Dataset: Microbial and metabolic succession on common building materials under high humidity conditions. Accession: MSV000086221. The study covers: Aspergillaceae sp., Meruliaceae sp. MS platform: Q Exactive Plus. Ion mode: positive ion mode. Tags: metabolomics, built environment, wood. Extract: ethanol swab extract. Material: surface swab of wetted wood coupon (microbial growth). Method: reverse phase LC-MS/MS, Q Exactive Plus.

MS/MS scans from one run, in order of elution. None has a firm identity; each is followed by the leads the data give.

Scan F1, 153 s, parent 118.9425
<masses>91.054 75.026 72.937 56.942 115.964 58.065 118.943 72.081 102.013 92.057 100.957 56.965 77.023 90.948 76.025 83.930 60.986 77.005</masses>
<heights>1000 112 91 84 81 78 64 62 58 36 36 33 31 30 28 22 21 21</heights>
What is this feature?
Formula: undetermined. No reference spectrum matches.

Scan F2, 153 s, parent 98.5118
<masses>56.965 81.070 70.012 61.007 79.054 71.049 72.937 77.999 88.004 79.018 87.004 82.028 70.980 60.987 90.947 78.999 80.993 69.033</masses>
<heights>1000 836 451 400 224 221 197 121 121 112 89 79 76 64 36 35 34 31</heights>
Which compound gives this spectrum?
Formula: undetermined. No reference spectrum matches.

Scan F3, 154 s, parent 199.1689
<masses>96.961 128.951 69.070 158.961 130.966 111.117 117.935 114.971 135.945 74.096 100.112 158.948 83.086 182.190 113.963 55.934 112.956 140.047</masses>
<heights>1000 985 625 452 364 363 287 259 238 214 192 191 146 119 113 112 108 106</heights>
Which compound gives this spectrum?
Best ion formula, uncertain: C12H23O2+.

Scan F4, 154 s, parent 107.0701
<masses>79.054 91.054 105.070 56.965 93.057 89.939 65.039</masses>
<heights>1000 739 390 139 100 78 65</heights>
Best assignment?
Composition C4H11O3+; not identified further. Some main peaks are unassigned, so the spectrum may be mixed.

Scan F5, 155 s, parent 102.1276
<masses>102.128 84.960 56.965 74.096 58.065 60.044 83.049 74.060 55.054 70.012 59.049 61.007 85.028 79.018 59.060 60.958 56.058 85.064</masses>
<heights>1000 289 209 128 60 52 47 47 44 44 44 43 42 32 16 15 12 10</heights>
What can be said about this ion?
Composition C6H16N+; not identified further.

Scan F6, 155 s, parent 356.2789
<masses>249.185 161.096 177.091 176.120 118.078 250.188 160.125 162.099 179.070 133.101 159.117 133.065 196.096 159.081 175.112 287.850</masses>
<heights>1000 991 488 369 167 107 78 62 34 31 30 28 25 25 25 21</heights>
<annotation>"" "C11H13O+" "C11H13O2+" "C12H16O+•" "C9H10+•" "" "" "" "" "" "" "" "" "" "" ""</annotation>
What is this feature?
Best ion formula, uncertain: C20H38NO4+. (p = 0.78)

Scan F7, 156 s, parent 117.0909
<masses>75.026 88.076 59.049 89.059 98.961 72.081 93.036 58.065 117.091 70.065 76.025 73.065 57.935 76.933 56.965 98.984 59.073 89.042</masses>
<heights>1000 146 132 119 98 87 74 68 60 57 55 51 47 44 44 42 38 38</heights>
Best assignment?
Best ion formula, uncertain: C6H13O2+. Possibly formed in the source. Some main peaks are unassigned, so the spectrum may be mixed.

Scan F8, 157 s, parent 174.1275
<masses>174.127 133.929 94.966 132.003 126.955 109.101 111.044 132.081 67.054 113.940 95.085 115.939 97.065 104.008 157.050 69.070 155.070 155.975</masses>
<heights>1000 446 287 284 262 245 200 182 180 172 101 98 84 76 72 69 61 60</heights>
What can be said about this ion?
Composition C12H16N+; not identified further. A better scan would help confirm this.

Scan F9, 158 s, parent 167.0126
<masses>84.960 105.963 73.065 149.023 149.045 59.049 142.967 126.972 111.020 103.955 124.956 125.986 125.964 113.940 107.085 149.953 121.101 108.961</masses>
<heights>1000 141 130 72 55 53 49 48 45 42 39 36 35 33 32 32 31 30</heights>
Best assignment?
By mass alone: 59.049 C3H7O+. Formula: undetermined. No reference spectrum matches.

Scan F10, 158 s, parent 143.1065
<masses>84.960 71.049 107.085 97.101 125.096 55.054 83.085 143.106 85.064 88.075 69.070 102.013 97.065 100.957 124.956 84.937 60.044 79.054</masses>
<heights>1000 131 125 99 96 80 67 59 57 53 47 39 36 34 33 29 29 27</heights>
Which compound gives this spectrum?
Likely formula C8H14O2 ([M+H]+, ion C8H15O2+). Some main peaks are unassigned, so the spectrum may be mixed.

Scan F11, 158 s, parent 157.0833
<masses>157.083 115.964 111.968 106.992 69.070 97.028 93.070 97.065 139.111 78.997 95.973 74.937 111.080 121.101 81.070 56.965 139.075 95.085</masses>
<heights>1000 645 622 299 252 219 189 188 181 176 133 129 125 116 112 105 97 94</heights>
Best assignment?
Best ion formula, uncertain: C6H14NaO3+. A better scan would help confirm this. Some main peaks are unassigned, so the spectrum may be mixed.

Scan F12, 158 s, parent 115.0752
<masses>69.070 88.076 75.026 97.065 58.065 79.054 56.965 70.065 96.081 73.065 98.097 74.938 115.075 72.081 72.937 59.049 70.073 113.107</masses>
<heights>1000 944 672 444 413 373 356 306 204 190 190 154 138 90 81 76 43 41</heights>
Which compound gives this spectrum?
Losses from the precursor: H2O to 97.065, 2 H2O to 79.054, C2H2O to 73.065, CH2O2 to 69.070. By mass alone: 97.065 C6H9O+, 73.065 C4H9O+, 70.065 C4H8N+, 69.070 C5H9+, 59.049 C3H7O+, 58.065 C3H8N+. Possible markers: 70.065 (proline immonium). Formula: undetermined. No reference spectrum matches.

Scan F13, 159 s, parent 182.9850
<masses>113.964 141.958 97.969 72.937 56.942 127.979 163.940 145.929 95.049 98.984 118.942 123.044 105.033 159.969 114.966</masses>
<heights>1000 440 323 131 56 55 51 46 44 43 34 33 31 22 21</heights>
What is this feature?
Reads as inorganic or metal-containing ion. (p = 0.80)

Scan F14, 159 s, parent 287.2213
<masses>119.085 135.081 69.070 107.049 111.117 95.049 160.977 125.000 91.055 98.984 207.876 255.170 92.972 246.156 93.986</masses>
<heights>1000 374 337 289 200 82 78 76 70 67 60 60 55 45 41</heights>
<annotation>"C9H11+" "C9H11O+" "C5H9+" "C7H7O+" "C8H15+" "C6H7O+" "" "" "C7H7+" "" "" "" "" "" ""</annotation>
Annotation?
Likely 2,2,4-Trimethyl-1,3-pentadienol diisobutyrate, CC(C)C(=O)OCC(C)(C)C(OC(=O)C(C)C)C(C)C (C16H30O4, [M+H]+). (p = 0.80).
Structure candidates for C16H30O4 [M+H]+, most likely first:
0.80 2,2,4-Trimethyl-1,3-pentadienol diisobutyrate, CC(C)C(=O)OCC(C)(C)C(OC(=O)C(C)C)C(C)C
0.20 other

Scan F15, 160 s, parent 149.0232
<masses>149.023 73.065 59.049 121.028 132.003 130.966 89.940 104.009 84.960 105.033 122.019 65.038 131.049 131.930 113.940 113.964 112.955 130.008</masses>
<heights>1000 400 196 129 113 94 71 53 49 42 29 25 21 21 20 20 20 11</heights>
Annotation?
Best ion formula, uncertain: C8H5O3+. This spectrum alone may not be enough to confirm it.

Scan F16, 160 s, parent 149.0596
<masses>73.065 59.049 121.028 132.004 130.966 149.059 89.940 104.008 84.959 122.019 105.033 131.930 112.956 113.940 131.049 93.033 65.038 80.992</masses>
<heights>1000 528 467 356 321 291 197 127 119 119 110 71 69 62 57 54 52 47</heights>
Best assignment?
Composition C9H9O2+; not identified further.

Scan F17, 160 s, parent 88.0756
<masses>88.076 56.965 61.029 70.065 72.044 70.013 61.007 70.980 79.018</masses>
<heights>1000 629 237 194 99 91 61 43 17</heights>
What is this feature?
Likely formula C4H9NO ([M+H]+, ion C4H10NO+).

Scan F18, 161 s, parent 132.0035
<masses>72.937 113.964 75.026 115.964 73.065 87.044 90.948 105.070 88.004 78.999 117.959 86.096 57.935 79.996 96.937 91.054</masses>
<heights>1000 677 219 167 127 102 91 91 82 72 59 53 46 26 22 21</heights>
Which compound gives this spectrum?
Formula: undetermined. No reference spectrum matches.

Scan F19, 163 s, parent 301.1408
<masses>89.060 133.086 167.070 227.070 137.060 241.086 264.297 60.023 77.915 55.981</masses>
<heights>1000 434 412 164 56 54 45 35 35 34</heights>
<annotation>"" "" "C9H11O3+" "" "C8H9O2+" "" "" "" "" ""</annotation>
What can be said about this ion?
Likely formula C16H22O4 ([M+Na]+, ion C16H22NaO4+). (p = 0.89)

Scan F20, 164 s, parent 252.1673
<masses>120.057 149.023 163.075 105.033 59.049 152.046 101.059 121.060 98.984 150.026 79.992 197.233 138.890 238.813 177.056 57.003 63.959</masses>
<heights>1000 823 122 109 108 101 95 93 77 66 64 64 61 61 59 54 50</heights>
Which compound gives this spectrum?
Likely formula C15H22O3 ([M+H]+, ion C15H23O3+). What was isolated is the M+1 isotope of that ion. (p = 0.89)

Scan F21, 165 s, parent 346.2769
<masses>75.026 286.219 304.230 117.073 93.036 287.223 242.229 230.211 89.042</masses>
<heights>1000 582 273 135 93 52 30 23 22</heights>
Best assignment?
Losses from the precursor: C3H6 to 304.230. Candidate ion formulas, none certain: C19H40NO2S+ 0.28. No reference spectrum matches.

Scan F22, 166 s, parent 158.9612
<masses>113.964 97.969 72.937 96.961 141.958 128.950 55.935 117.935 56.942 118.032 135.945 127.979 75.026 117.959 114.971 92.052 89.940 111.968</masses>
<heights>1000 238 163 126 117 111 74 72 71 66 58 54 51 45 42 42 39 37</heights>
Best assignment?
Reads as inorganic or metal-containing ion. (p = 0.80)

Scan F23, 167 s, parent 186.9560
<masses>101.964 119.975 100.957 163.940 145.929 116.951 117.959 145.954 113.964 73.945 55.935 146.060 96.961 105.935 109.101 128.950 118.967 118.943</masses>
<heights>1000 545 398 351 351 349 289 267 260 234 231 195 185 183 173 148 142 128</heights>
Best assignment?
Reads as inorganic or metal-containing ion. (p = 0.80)

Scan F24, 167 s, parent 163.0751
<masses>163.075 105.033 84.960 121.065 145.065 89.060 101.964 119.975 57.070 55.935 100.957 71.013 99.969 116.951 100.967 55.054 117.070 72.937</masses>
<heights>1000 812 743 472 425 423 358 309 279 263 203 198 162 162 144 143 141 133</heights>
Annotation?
Likely formula C10H10O2 ([M+H]+, ion C10H11O2+).

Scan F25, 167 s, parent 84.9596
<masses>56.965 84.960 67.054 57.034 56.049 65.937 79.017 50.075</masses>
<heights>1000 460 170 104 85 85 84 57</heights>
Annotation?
Losses from the precursor: CO to 56.965. Formula: undetermined. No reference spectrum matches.
